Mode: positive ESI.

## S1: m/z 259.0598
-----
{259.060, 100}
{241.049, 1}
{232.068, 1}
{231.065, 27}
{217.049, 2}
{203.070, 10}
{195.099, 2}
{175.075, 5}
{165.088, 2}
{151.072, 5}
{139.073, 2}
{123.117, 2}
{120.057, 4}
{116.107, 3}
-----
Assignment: Ion C14H11O5+, likely [M+H]+ of C14H10O5; structure open. (p = 0.83). Elutes at 2.9 min.
Possible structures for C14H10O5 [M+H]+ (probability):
0.09 CC1=CC(=C2C(=O)Oc3cc(C)c(O)cc32)OC1=O
0.04 Alternariol, Cc1cc(O)cc2oc(=O)c3c(O)cc(O)cc3c12
0.87 not listed
Assigned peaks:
m/z 259.060 C14H11O5+ (precursor)
m/z 241.049 C14H9O4+
m/z 231.065 C13H11O4+
m/z 217.049 C12H9O4+
m/z 203.070 C12H11O3+
m/z 175.075 C11H11O2+
m/z 120.057 C8H8O+•

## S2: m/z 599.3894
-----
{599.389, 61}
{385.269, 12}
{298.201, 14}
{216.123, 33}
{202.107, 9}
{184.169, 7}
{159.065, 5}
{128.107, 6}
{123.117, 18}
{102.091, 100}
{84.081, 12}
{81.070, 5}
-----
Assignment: Low-mass fragments fit 159.065 C7H11O4+, 128.107 C7H14NO+, 123.117 C9H15+, 102.091 C5H12NO+, 84.081 C5H10N+. Tentative formulas, best first: C31H55N2O9+ (95% of fragment height). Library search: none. Elutes at 3.0 min.

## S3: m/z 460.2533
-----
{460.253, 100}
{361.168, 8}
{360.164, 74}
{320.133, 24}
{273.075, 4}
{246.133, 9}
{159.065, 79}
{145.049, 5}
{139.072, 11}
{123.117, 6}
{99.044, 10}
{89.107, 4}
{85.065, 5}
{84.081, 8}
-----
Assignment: Ion C22H38NO9+, likely [M+H]+ of C22H37NO9; structure open. (p = 0.79). Elutes at 3.1 min.
Possible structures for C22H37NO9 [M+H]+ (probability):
0.18 COC(=O)CCC(=O)OCCOC(=O)CCC(=O)OCCN1C(C)(C)CC(O)CC1(C)C (in silico)
0.82 not listed
Assigned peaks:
m/z 460.253 C22H38NO9+ (precursor)
m/z 360.164 C16H26NO8+
m/z 320.133 C13H22NO8+
m/z 246.133 C11H20NO5+
m/z 159.065 C7H11O4+
m/z 145.049 C6H9O4+
m/z 123.117 C9H15+
m/z 99.044 C5H7O2+
m/z 85.065 C5H9O+
m/z 84.081 C5H10N+

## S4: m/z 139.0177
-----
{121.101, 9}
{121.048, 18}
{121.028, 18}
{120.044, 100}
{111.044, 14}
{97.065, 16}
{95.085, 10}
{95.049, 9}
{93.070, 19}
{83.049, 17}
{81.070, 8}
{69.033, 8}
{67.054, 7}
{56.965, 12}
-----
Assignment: No confident formula. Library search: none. Elutes at 3.2 min.

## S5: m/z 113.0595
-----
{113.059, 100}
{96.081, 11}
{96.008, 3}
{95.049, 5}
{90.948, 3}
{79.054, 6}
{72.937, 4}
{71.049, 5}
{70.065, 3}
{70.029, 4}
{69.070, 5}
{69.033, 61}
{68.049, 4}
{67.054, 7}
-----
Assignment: Tentatively (Hydroxyethyl)methacrylate, C=C(C)C(=O)OCCO (C6H10O3, [M+H-H2O]+). (p = 0.66). Elutes at 3.2 min.
Possible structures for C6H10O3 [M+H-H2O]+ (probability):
0.66 (Hydroxyethyl)methacrylate, C=C(C)C(=O)OCCO
0.34 not listed
Assigned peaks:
m/z 113.059 C6H9O2+ (precursor)
m/z 95.049 C6H7O+
m/z 71.049 C4H7O+
m/z 69.070 C5H9+
m/z 69.033 C4H5O+
m/z 67.054 C5H7+

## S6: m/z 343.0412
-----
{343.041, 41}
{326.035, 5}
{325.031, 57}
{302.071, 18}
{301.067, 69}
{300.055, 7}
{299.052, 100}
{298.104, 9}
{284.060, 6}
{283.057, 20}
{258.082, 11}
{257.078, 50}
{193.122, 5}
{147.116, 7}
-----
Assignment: Ion C15H12NaO8+, likely [M+Na]+ of C15H12O8; structure open. (p = 0.81). Elutes at 3.5 min.
Assigned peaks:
m/z 343.041 C15H12NaO8+ (precursor)
m/z 325.031 C15H10NaO7+
m/z 299.052 C14H12NaO6+

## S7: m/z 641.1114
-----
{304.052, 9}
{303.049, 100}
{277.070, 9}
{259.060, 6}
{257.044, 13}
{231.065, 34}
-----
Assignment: Best ion formula, uncertain: C30H25O16+. (p = 0.85). Elutes at 3.5 min.
Assigned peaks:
m/z 303.049 C15H11O7+
m/z 277.070 C14H13O6+
m/z 259.060 C14H11O5+
m/z 257.044 C14H9O5+
m/z 231.065 C13H11O4+

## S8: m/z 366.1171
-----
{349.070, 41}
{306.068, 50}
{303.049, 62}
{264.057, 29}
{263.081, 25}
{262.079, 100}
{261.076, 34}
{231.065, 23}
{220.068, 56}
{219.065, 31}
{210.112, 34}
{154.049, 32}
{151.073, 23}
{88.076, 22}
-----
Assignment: Best ion formula, uncertain: C17H20NO8+. A better scan would help confirm this. Some main peaks are unassigned, so the spectrum may be mixed. Elutes at 3.5 min.

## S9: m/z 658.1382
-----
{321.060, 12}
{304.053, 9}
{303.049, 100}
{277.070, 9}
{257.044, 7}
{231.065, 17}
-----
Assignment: Best ion formula, uncertain: C30H28NO16+. This ion alone may not settle the call. (p = 0.83). Elutes at 3.5 min.
Assigned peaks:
m/z 321.060 C15H13O8+
m/z 303.049 C15H11O7+
m/z 277.070 C14H13O6+
m/z 257.044 C14H9O5+
m/z 231.065 C13H11O4+

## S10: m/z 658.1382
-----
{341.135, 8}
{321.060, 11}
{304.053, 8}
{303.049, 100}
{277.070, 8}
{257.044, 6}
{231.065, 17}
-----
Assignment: Best ion formula, uncertain: C30H28NO16+. This ion alone may not settle the call. (p = 0.73). Elutes at 3.7 min.
Assigned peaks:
m/z 321.060 C15H13O8+
m/z 303.049 C15H11O7+
m/z 277.070 C14H13O6+
m/z 257.044 C14H9O5+
m/z 231.065 C13H11O4+

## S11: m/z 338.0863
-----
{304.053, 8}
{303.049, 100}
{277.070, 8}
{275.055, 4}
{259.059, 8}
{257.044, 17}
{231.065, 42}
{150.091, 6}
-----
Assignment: [M+NH4]+ of C15H12O8; a weak lead is alternarian acid, COc1cc(O)c(C(=O)O)c(-c2c(C)cc(C(=O)O)oc2=O)c1 or something close to it. (p = 0.62). Elutes at 3.7 min.
Possible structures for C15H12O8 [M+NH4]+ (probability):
0.41 alternarian acid, COc1cc(O)c(C(=O)O)c(-c2c(C)cc(C(=O)O)oc2=O)c1
0.06 COc1cc(O)cc(-c2c(C)cc(C(=O)O)oc2=O)c1C(=O)O
0.05 COc1cc(O)c2c(=O)oc(C(=O)O)c(C(C)=CC(=O)O)c2c1
0.03 COc1cc(O)c(C(=O)O)c(-c2c(C)cc(=O)oc2C(=O)O)c1
0.45 not listed
Assigned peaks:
m/z 303.049 C15H11O7+
m/z 277.070 C14H13O6+
m/z 275.055 C14H11O6+
m/z 259.059 C14H11O5+
m/z 257.044 C14H9O5+
m/z 231.065 C13H11O4+
m/z 150.091 C9H12NO+

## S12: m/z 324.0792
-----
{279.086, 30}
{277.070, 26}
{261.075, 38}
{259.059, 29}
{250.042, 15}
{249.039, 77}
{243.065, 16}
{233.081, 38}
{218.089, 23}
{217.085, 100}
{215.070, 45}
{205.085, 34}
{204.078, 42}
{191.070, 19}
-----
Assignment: Likely metal adduct ion. (p = 0.55). Elutes at 3.8 min.

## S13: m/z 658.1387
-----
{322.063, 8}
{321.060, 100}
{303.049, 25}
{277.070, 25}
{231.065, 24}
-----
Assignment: Best ion formula, uncertain: C30H28NO16+. This ion alone may not settle the call. (p = 0.74). Elutes at 3.9 min.
Assigned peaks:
m/z 321.060 C15H13O8+
m/z 303.049 C15H11O7+
m/z 277.070 C14H13O6+
m/z 231.065 C13H11O4+

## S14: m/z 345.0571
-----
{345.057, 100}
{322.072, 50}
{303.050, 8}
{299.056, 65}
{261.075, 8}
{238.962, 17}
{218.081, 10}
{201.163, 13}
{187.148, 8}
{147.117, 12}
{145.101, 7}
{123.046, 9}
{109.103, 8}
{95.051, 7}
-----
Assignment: The ion is C15H14NaO8+. A better scan would help confirm this. Elutes at 4.0 min.

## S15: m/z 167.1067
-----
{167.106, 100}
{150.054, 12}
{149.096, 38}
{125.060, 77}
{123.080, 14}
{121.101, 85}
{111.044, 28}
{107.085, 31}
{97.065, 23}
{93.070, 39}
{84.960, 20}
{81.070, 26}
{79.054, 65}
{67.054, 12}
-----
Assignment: Ion C10H15O2+, likely [M+H]+ of C10H14O2; structure open. (p = 0.75). Elutes at 4.0 min.
Possible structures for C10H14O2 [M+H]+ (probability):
0.20 Perillic acid, C=C(C)C1CC=C(C(=O)O)CC1
0.06 myrtenic acid, CC1(C)C2CC=C(C(=O)O)C1C2
0.74 not listed
Assigned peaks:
m/z 167.106 C10H15O2+ (precursor)
m/z 149.096 C10H13O+
m/z 125.060 C7H9O2+
m/z 123.080 C8H11O+
m/z 121.101 C9H13+
m/z 111.044 C6H7O2+
m/z 107.085 C8H11+
m/z 97.065 C6H9O+
m/z 93.070 C7H9+
m/z 81.070 C6H9+
m/z 79.054 C6H7+
m/z 67.054 C5H7+

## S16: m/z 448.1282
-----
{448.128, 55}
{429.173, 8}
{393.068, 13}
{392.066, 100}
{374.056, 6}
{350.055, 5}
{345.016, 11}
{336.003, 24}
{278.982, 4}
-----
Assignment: Likely metal adduct ion. (p = 0.50). Elutes at 4.1 min.

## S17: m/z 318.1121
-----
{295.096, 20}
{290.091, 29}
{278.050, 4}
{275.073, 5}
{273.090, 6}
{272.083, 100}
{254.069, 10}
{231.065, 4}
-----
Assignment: Tentative formulas, best first: C20H16NO3+ (40% of fragment height). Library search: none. Elutes at 4.1 min.

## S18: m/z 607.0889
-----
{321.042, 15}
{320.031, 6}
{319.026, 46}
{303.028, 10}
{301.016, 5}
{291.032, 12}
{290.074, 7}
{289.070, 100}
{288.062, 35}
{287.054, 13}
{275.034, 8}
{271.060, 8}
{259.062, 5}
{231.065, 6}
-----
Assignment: Best ion formula, uncertain: C30H23O12S+. (p = 0.81). Elutes at 4.2 min.
Assigned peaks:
m/z 321.042 C15H13O6S+
m/z 319.026 C15H11O6S+
m/z 301.016 C15H9O5S+
m/z 291.032 C14H11O5S+
m/z 289.070 C15H13O6+
m/z 288.062 C15H12O6+•
m/z 287.054 C15H11O6+
m/z 271.060 C15H11O5+
m/z 231.065 C13H11O4+

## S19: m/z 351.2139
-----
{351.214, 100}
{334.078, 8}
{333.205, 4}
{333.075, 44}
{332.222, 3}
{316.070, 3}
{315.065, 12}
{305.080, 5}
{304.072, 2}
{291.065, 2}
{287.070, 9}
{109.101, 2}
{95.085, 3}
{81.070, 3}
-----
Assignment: Ion C18H32NaO5+, likely [M+Na]+ of C18H32O5; structure open. Elutes at 4.3 min.

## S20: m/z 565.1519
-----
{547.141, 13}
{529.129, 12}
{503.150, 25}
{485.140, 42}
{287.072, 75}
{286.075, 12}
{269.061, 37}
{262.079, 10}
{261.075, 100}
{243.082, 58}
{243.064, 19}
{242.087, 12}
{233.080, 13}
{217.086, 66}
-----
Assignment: Neutral losses: H2O to 547.141. No confident formula. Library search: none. Elutes at 4.3 min.

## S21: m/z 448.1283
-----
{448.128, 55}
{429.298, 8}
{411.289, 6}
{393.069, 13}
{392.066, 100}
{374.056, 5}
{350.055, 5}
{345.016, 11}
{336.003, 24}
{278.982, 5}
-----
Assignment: Likely metal adduct ion. (p = 0.50). Elutes at 4.3 min.

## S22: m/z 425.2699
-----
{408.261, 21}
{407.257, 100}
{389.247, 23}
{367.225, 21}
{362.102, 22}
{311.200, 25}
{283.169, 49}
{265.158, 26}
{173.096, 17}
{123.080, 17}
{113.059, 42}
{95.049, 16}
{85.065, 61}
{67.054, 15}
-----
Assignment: Low-mass fragments fit 123.080 C8H11O+, 113.059 C6H9O2+, 95.049 C6H7O+, 85.065 C5H9O+, 67.054 C5H7+. No confident formula. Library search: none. Elutes at 4.4 min.

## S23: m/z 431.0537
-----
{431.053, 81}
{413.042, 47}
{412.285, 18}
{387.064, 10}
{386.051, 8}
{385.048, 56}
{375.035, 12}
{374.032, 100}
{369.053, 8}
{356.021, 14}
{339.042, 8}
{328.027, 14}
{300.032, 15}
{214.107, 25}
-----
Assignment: Neutral losses: CO2 to 387.064, CH2O2 to 385.048, C2H5NO2 to 356.021. Tentative formulas, best first: C13H16N2NaO13+ (77% of fragment height). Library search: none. Elutes at 4.4 min.

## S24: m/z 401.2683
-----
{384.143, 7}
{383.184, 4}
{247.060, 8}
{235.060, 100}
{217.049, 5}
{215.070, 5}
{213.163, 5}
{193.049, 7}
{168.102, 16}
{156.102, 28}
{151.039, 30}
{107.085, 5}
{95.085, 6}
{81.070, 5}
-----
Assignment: The ion is C25H37O4+. A better scan would help confirm this. Some main peaks are unassigned, so the spectrum may be mixed. Elutes at 4.4 min.

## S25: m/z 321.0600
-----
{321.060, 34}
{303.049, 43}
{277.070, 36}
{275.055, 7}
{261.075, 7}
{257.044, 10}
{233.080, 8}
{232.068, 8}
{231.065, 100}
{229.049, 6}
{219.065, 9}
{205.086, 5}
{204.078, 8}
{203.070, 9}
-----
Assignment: [M+H]+ of C15H12O8; a weak lead is alternarian acid, COc1cc(O)c(C(=O)O)c(-c2c(C)cc(C(=O)O)oc2=O)c1 or something close to it. (p = 0.55). Elutes at 4.4 min.
Possible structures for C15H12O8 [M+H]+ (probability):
0.10 alternarian acid, COc1cc(O)c(C(=O)O)c(-c2c(C)cc(C(=O)O)oc2=O)c1
0.05 Alternatain B, COc1cc(O)c(C(=O)O)c(-c2cc(=O)oc(C(=O)O)c2C)c1
0.85 not listed
Assigned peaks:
m/z 321.060 C15H13O8+ (precursor)
m/z 303.049 C15H11O7+
m/z 277.070 C14H13O6+
m/z 275.055 C14H11O6+
m/z 257.044 C14H9O5+
m/z 233.080 C13H13O4+
m/z 231.065 C13H11O4+
m/z 229.049 C13H9O4+
m/z 219.065 C12H11O4+
m/z 205.086 C12H13O3+
m/z 203.070 C12H11O3+

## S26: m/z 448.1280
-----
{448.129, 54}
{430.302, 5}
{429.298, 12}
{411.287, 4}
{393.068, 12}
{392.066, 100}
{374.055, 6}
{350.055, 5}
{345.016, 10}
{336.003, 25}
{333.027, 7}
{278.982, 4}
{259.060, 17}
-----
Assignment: Likely metal adduct ion. (p = 0.50). Elutes at 4.5 min.

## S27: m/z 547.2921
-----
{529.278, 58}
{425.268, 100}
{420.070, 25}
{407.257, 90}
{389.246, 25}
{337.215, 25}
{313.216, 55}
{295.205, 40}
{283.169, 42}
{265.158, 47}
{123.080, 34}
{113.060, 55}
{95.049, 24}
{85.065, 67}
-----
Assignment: Low-mass fragments fit 123.080 C8H11O+, 113.060 C6H9O2+, 95.049 C6H7O+, 85.065 C5H9O+. Tentative formulas, best first: C30H44ClN2O5+ (82% of fragment height). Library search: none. Elutes at 4.5 min.

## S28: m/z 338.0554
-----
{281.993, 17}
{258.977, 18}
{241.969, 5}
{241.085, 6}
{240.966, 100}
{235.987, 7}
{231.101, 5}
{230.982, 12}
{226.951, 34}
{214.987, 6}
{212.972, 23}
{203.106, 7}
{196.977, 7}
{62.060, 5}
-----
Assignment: Likely inorganic or metal-containing ion. (p = 0.80). Elutes at 4.6 min.

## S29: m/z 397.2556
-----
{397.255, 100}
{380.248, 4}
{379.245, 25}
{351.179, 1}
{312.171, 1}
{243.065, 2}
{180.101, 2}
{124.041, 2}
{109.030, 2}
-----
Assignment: Neutral losses: H2O to 379.245. No confident formula. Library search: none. Elutes at 4.6 min.

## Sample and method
Organism: Alternaria
Mass spectrometer: Q Exactive
Study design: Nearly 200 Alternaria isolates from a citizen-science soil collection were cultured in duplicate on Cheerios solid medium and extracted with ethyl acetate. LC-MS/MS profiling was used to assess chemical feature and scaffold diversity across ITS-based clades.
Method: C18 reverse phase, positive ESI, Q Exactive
Extract: ethyl acetate
Material: fungal culture extract
Time: 3 weeks
Title: Chemical and Genetic Fungal Diversity
Tags: LCMS, ALTERNARIA
